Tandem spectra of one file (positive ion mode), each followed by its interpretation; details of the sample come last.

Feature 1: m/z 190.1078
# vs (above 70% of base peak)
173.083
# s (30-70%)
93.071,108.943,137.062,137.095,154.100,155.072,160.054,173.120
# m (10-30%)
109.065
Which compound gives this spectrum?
Tentative composition C8H16NO4+. Some main peaks are unassigned, so the spectrum may be mixed. RT = 83 s

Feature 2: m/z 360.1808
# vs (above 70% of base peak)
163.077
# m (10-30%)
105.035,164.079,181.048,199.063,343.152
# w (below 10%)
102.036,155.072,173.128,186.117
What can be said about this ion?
Ion formula C20H26NO5+; adduct and structure open. This scan alone may not settle the call. RT = 89 s.
Peaks: m/z 102.036 C7H4N+ | m/z 105.035 C7H5O+ | m/z 155.072 C8H11O3+ | m/z 163.077 C10H11O2+ | m/z 199.063 C9H11O5+

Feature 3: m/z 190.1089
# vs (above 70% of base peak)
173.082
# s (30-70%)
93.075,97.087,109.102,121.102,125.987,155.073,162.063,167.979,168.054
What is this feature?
Tentative composition C8H16NO4+. Some main peaks are unassigned, so the spectrum may be mixed. RT = 85 s

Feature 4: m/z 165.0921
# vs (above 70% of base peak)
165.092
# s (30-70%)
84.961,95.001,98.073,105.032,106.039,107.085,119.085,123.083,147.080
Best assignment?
Low-mass fragments fit 123.083 C8H11O+. RT = 83 s

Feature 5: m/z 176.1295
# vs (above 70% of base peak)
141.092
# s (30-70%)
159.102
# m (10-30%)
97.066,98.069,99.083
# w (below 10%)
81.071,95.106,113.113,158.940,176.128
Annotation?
Ion formula C8H18NO3+; adduct and structure open. This scan alone may not settle the call. RT = 85 s.
Peaks: m/z 81.071 C6H9+ loss of C2H9NO3 | m/z 97.066 C6H9O+ loss of C2H9NO2 | m/z 99.083 C6H11O+ loss of C2H7NO2 | m/z 141.092 C8H13O2+ loss of H2O + NH3 | m/z 159.102 C8H15O3+ loss of NH3 | m/z 176.128 C8H18NO3+ (precursor)

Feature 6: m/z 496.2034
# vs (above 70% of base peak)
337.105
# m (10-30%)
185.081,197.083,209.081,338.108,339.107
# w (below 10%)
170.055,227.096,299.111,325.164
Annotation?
Tentative composition C20H34NO13+. This scan alone may not settle the call. RT = 83 s.
Peaks: m/z 185.081 C9H13O4+ | m/z 197.083 C10H13O4+ | m/z 209.081 C11H13O4+ | m/z 325.164 C17H25O6+

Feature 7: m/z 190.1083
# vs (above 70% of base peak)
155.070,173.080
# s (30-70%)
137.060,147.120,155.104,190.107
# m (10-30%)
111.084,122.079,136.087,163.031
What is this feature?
Tentative composition C8H16NO4+. Some main peaks are unassigned, so the spectrum may be mixed. RT = 86 s

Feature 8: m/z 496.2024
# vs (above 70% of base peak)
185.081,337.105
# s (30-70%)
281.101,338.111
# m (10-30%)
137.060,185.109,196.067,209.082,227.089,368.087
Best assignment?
Tentative composition C20H34NO13+. This scan alone may not settle the call. RT = 93 s.
Peaks: m/z 137.060 C8H9O2+ | m/z 185.081 C9H13O4+ | m/z 209.082 C11H13O4+ | m/z 227.089 C18H11+ | m/z 368.087 C12H18NO12+

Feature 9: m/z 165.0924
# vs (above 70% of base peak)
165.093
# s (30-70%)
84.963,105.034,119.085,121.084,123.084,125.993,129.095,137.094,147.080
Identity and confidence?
Ion C10H13O2+, likely [M+H]+ of C10H12O2; structure open. RT = 80 s

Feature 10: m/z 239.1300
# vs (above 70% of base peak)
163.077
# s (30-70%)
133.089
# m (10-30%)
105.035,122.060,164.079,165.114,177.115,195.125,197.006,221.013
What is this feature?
Ion formula C13H19O4+; adduct and structure open. This scan alone may not settle the call. Some main peaks are unassigned, so the spectrum may be mixed. RT = 92 s

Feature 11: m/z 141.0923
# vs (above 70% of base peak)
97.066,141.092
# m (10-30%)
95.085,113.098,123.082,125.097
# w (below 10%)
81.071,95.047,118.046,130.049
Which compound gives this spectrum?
Ion C8H13O2+, likely [M+H]+ of C8H12O2; structure open. This scan alone may not settle the call. RT = 84 s.
Peaks: m/z 81.071 C6H9+ loss of C2H4O2 | m/z 95.085 C7H11+ loss of CH2O2 | m/z 97.066 C6H9O+ loss of C2H4O | m/z 113.098 C7H13O+ loss of CO | m/z 123.082 C8H11O+ loss of H2O | m/z 141.092 C8H13O2+ (precursor)

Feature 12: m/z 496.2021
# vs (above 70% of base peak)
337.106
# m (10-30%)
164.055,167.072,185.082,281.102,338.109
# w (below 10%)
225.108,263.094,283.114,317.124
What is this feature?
Tentative composition C20H34NO13+. This scan alone may not settle the call. RT = 86 s.
Peaks: m/z 164.055 C5H10NO5+ | m/z 167.072 C9H11O3+ | m/z 185.082 C9H13O4+ | m/z 263.094 C14H15O5+ | m/z 317.124 C14H21O8+

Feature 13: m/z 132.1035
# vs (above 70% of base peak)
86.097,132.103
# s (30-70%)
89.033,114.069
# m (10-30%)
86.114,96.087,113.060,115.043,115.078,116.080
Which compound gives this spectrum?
Ion C6H14NO2+, likely [M+H]+ of C6H13NO2; structure open. RT = 90 s

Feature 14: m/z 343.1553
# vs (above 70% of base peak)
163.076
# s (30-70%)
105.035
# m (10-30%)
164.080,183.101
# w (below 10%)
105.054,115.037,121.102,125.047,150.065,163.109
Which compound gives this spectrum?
[M+H]+ of C20H22O5; best candidate, uncertain: Di(propylene glycol) dibenzoate, CC(COCC(C)OC(=O)c1ccccc1)OC(=O)c1ccccc1. RT = 89 s.
Ranked candidates for C20H22O5 [M+H]+: Di(propylene glycol) dibenzoate, CC(COCC(C)OC(=O)c1ccccc1)OC(=O)c1ccccc1 54% | 2-(2-benzoyloxypropoxy)propyl benzoate, CC(COC(=O)c1ccccc1)OCC(C)OC(=O)c1ccccc1 7% | 3-(3-benzoyloxypropoxy)propyl benzoate, O=C(OCCCOCCCOC(=O)c1ccccc1)c1ccccc1 6% | none of these 33%
Peaks: m/z 105.035 C7H5O+ | m/z 105.054 C4H9O3+ | m/z 121.102 C9H13+ | m/z 125.047 C3H9O5+ | m/z 163.076 C10H11O2+ | m/z 183.101 C10H15O3+

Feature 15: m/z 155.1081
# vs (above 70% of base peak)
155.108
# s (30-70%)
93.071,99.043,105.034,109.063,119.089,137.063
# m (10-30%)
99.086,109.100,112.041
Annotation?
Ion formula C9H15O2+; adduct and structure open. RT = 92 s

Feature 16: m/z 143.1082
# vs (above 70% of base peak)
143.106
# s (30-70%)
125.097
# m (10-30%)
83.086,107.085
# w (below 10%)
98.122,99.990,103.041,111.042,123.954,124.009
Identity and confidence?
Ion C8H15O2+, likely [M+H]+ of C8H14O2; structure open. RT = 97 s.
Ranked candidates for C8H14O2 [M+H]+: CCCC1CCCC(=O)O1 18% | gamma-Octanolactone, CCCCC1CCC(=O)O1 6% | none of these 76%
Peaks: m/z 83.086 C6H11+ loss of C2H4O2 | m/z 107.085 C8H11+ loss of 2 H2O | m/z 125.097 C8H13O+ loss of H2O | m/z 143.106 C8H15O2+ (precursor)

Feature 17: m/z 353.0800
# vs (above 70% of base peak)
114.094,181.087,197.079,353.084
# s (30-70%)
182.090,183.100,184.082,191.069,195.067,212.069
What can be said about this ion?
Tentative composition C18H18KO5+. Another ion of the same compound would help confirm this. Some main peaks are unassigned, so the spectrum may be mixed. RT = 81 s

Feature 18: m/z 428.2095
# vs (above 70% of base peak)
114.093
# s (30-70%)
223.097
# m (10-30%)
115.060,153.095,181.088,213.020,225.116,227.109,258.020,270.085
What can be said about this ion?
Unknown. RT = 79 s

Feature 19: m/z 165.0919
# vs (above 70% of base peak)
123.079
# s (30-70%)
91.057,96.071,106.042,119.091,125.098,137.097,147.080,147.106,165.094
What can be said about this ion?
Neutral losses: H2O to 147.080, CO to 137.097. RT = 86 s

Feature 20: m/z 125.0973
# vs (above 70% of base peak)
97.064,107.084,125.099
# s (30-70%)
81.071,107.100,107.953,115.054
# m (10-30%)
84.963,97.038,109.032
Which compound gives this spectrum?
Tentative composition C8H13O+. RT = 86 s

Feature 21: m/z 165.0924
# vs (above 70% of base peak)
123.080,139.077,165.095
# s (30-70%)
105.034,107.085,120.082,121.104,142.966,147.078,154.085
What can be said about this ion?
Low-mass fragments fit 121.104 C9H13+, 120.082 C8H10N+. Often a marker: 120.082 (phenylalanine immonium); isomers are possible. RT = 96 s

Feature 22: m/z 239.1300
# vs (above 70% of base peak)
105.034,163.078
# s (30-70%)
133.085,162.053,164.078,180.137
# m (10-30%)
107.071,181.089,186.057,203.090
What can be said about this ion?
Ion formula C13H19O4+; adduct and structure open. This scan alone may not settle the call. RT = 85 s

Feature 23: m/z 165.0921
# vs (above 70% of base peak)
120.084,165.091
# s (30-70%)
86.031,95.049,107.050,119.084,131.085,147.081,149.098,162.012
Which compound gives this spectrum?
Tentative composition C10H13O2+. RT = 79 s

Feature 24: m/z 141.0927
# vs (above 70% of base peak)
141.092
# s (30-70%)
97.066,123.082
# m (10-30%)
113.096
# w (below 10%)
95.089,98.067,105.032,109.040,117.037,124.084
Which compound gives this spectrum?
Ion C8H13O2+, likely [M+H]+ of C8H12O2; structure open. This scan alone may not settle the call. RT = 85 s.
Peaks: m/z 97.066 C6H9O+ loss of C2H4O | m/z 113.096 C7H13O+ loss of CO | m/z 123.082 C8H11O+ loss of H2O | m/z 141.092 C8H13O2+ (precursor)

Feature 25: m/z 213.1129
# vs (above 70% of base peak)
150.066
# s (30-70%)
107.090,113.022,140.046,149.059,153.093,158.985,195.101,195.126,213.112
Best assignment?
Ion formula C11H17O4+; adduct and structure open. This scan alone may not settle the call. Some main peaks are unassigned, so the spectrum may be mixed. RT = 96 s

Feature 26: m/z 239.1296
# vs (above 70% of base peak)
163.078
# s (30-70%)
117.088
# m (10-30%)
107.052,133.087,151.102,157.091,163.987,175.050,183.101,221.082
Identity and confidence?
Tentative composition C13H19O4+. Some main peaks are unassigned, so the spectrum may be mixed. RT = 89 s

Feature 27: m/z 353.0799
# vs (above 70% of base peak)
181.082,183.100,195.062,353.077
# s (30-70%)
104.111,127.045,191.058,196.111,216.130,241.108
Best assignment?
Tentative composition C18H18KO5+. Another ion of the same compound would help confirm this. Some main peaks are unassigned, so the spectrum may be mixed. RT = 80 s

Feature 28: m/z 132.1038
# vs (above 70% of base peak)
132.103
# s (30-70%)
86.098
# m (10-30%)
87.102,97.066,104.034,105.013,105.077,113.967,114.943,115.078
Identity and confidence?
Ion C6H14NO2+, likely [M+H]+ of C6H13NO2; structure open. RT = 91 s

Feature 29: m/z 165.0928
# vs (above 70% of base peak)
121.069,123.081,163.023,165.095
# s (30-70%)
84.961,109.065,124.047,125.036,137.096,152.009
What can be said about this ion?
Neutral losses: C2H2O to 123.081. RT = 94 s

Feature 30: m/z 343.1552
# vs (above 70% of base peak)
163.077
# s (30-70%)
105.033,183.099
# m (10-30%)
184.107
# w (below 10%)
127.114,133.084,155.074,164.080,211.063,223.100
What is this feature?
[M+H]+ of C20H22O5; probably Di(propylene glycol) dibenzoate, CC(COCC(C)OC(=O)c1ccccc1)OC(=O)c1ccccc1 or a near isomer. RT = 90 s.
Ranked candidates for C20H22O5 [M+H]+: Di(propylene glycol) dibenzoate, CC(COCC(C)OC(=O)c1ccccc1)OC(=O)c1ccccc1 43% | 2-(2-benzoyloxypropoxy)propyl benzoate, CC(COC(=O)c1ccccc1)OCC(C)OC(=O)c1ccccc1 6% | 3-(3-benzoyloxypropoxy)propyl benzoate, O=C(OCCCOCCCOC(=O)c1ccccc1)c1ccccc1 5% | none of these 46%
Peaks: m/z 105.033 C7H5O+ | m/z 127.114 C8H15O+ | m/z 163.077 C10H11O2+ | m/z 211.063 C10H11O5+ | m/z 223.100 C12H15O4+

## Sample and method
Organism or sample type: Homo sapiens
Acquired on: maXis
Preparation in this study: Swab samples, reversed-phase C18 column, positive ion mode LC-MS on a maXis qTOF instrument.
Material: skin swab, navel
Method: C18 column, positive mode, maXis
Project: Surferbiome Morocco
